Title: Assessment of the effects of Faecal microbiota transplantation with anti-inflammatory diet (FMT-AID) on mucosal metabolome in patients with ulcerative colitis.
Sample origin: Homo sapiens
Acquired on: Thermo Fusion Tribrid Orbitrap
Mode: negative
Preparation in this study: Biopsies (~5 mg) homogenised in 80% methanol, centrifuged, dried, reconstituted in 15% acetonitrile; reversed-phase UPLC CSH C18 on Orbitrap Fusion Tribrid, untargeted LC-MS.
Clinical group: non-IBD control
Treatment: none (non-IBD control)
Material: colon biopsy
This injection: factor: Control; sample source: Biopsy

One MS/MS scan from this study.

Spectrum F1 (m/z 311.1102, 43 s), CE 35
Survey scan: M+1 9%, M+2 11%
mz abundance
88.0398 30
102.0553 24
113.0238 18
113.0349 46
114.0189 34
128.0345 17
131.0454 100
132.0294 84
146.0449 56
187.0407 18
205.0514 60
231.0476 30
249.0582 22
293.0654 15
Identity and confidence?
Mass differences fit C6H12O6 to 131.0454.
